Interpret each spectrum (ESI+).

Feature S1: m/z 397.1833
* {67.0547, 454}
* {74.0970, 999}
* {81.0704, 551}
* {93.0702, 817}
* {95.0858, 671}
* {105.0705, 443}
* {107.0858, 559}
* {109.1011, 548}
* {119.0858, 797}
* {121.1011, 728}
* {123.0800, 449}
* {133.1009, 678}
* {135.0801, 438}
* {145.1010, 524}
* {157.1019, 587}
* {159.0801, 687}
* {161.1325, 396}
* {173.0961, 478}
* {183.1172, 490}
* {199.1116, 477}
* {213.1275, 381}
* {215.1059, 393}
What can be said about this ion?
Ion C18H30NaO8+, likely [M+Na]+ of C18H30O8; structure open. This ion alone may not settle the call. tR 9.1 min.

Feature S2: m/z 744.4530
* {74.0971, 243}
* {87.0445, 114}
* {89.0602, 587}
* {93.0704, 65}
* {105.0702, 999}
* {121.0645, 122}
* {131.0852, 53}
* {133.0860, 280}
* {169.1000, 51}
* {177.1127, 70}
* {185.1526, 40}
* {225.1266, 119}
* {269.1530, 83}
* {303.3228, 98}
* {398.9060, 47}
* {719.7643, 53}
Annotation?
Peaks explained: 133.0860 C6H13O3+, 105.0702 C8H9+, 89.0602 C4H9O2+. Best ion formula, uncertain: C38H66NO13+. tR 9.2 min.

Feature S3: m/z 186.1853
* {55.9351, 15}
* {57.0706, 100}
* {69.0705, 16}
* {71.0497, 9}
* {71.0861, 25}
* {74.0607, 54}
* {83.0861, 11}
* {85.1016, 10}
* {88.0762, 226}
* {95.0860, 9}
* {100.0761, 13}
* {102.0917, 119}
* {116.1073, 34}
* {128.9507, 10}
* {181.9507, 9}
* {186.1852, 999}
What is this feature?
Main product ions: 102.0917 C5H12NO+, 88.0762 C4H10NO+. [M+H]+ of C11H23NO; probably undecanamide, CCCCCCCCCCC(N)=O or a near isomer. Likely class: Fatty Acyls. tR 9.2 min.
Ranked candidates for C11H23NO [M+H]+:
undecanamide, CCCCCCCCCCC(N)=O: 0.73
none of these: 0.27

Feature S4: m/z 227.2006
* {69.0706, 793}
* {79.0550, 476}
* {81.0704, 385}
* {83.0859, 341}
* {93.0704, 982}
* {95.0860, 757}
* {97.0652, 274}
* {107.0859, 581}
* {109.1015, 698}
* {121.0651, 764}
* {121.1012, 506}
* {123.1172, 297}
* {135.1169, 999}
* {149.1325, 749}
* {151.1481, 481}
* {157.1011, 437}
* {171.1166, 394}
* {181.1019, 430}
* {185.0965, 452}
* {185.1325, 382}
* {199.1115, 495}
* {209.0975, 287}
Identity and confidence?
Main product ions: 149.1325 C11H17+, 95.0860 C7H11+, 93.0704 C7H9+, 69.0706 C5H9+. Composition C14H27O2+; not identified further. tR 9.2 min.
Ranked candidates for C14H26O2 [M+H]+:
1,1-Diethoxy-3,7-dimethyl-2,6-octadiene, CCOC(C=C(C)CCC=C(C)C)OCC: 0.09
none of these: 0.91

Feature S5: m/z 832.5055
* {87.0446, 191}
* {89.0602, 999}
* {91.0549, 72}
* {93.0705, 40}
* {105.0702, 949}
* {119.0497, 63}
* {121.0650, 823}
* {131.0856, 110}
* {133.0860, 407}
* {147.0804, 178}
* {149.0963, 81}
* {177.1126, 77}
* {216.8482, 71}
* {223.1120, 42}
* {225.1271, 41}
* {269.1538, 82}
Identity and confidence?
Fragment formulas: 133.0860 C6H13O3+, 121.0650 C8H9O+, 105.0702 C8H9+, 89.0602 C4H9O2+. Ion C42H74NO15+, likely [M+NH4]+ of C42H70O15; structure open. tR 9.2 min.

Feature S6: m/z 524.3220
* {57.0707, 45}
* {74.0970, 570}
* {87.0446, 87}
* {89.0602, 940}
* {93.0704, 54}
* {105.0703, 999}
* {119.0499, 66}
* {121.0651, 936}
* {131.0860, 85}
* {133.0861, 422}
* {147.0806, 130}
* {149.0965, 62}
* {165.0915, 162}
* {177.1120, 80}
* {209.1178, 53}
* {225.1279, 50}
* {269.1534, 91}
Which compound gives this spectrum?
Fragments: 165.0915 C10H13O2+, 121.0651 C8H9O+, 105.0703 C8H9+. Best ion formula, uncertain: C28H46NO8+. tR 9.3 min.

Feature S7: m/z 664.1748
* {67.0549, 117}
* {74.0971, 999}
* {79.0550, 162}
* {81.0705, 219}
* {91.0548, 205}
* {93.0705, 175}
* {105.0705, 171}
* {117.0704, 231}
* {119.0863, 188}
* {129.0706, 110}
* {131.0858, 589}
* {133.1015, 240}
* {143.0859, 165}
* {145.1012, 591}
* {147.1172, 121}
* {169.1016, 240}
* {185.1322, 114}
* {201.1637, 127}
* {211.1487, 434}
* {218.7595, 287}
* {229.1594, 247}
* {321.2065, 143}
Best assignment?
By mass alone: 145.1012 C11H13+, 131.0858 C10H11+, 74.0971 C4H12N+. tR 9.3 min.

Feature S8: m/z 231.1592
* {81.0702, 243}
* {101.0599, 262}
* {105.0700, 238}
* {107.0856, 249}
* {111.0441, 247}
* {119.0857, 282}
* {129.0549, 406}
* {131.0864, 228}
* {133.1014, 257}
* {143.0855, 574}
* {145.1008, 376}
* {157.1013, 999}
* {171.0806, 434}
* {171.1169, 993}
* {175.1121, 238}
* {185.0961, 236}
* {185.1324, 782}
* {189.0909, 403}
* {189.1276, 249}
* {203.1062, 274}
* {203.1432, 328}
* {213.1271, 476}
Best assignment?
Composition C12H23O4+; not identified further. This ion alone may not settle the call. tR 9.3 min.

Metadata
Source given for the study: environmental samples
Acquired on: Q Exactive HF
Preparation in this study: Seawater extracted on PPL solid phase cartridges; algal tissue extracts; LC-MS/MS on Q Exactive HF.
Sample metadata: water position: Mid_water; extract: PPL solid phase extraction; material: seawater dissolved organic matter; setting: kelp forest site 1
Dataset: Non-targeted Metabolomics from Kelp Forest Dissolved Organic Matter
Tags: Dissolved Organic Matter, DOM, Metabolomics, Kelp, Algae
